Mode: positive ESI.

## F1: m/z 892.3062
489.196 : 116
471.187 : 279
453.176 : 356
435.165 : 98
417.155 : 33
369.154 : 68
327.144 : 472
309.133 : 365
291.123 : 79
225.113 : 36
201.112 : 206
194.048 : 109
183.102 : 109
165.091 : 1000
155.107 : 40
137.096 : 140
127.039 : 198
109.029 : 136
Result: By mass alone: 137.096 C9H13O+, 127.039 C6H7O3+, 109.029 C6H5O2+. RT 282 s.

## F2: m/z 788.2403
651.173 : 161 <C33H31O14+>
565.155 : 44 <C26H29O14+>
547.141 : 48
511.125 : 61 <C26H23O11+>
481.113 : 55 <C25H21O10+>
445.111 : 67
433.110 : 55
427.104 : 147 <C22H19O9+>
415.100 : 67
409.092 : 122 <C22H17O8+>
391.080 : 56 <C22H15O7+>
379.081 : 55 <C21H15O7+>
339.108 : 88 <C16H19O8+>
337.073 : 46
313.071 : 97 <C17H13O6+>
207.065 : 1000 <C11H11O4+>
175.039 : 118 <C10H7O3+>
147.044 : 44 <C9H7O2+>
Result: Likely formula C37H38O18 ([M+NH4]+, ion C37H42NO18+). Likely class: Flavonoids. RT 298 s.
Structure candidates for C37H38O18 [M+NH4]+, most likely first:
  COc1cc(C=CC(=O)OC2C(c3c(O)c(C4OC(CO)C(O)C(O)C4O)c4oc(-c5ccc(O)cc5)cc(=O)c4c3O)OCC(O)C2O)cc(OC)c1O (8%)
  COc1cc(C=CC(=O)OC2C(c3c(O)c(C4OC(CO)C(O)C(O)C4O)c(O)c4c(=O)cc(-c5ccc(O)cc5)oc34)OCC(O)C2O)cc(OC)c1O (8%)
  not listed (84%)

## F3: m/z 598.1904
598.189 : 1000 <precursor>
471.758 : 28
409.112 : 37 <C17H22NaO10+>
406.276 : 32
357.167 : 106 <C19H26NaO5+>
339.160 : 89 <C21H23O4+>
311.130 : 36 <C22H17NO+•>
285.934 : 27
229.087 : 25 <C14H13O3+>
227.072 : 28 <C17H9N+•>
208.096 : 71
163.040 : 28 <C9H7O3+>
147.044 : 101 <C9H7O2+>
Result: Likely formula C28H33NO12 ([M+Na]+, ion C28H33NNaO12+). A better scan would help confirm this. RT 296 s.

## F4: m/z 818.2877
400.124 : 333 <C17H22NO10+>
254.067 : 26
238.071 : 100 <C11H12NO5+>
235.097 : 28
220.060 : 732 <C11H10NO4+>
217.086 : 50 <C13H13O3+>
205.086 : 154 <C12H13O3+>
173.060 : 46 <C11H9O2+>
167.070 : 50 <C9H11O3+>
124.040 : 30
106.029 : 28
97.029 : 1000 <C5H5O2+>
Result: Tentative composition C39H48NO18+. RT 292 s.

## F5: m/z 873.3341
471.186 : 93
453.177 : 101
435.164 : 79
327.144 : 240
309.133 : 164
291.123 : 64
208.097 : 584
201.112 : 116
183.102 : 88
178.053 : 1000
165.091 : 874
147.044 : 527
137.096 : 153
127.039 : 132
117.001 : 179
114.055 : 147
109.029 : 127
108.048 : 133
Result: By mass alone: 137.096 C9H13O+, 127.039 C6H7O3+, 114.055 C5H8NO2+, 109.029 C6H5O2+. RT 285 s.

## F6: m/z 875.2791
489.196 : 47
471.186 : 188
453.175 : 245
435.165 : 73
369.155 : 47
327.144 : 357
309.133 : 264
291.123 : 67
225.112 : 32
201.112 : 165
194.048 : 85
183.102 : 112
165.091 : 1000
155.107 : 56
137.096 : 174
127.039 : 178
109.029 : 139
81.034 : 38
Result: By mass alone: 155.107 C9H15O2+, 137.096 C9H13O+, 127.039 C6H7O3+, 109.029 C6H5O2+. RT 282 s.

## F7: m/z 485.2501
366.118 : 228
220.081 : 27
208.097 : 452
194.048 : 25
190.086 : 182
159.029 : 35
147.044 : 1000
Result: Candidate ion formulas, none certain: C23H37N2O9+, score 0.45. RT 284 s.

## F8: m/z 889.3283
489.195 : 23
471.186 : 88
453.176 : 111 <C22H29O10+>
435.164 : 30
369.154 : 29
327.144 : 196 <C16H23O7+>
309.133 : 133 <C16H21O6+>
291.122 : 33
208.097 : 974
201.112 : 86 <C10H17O4+>
194.048 : 42
183.101 : 54 <C10H15O3+>
165.091 : 540 <C10H13O2+>
155.106 : 37
147.044 : 1000 <C9H7O2+>
137.096 : 92 <C9H13O+>
127.039 : 88 <C6H7O3+>
109.029 : 78 <C6H5O2+>
Result: Tentative composition C39H62KO18S+. This ion alone may not settle the call. RT 298 s.

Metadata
Source: Pachystachys lutea
Acquired on: Orbitrap Fusion
Sample: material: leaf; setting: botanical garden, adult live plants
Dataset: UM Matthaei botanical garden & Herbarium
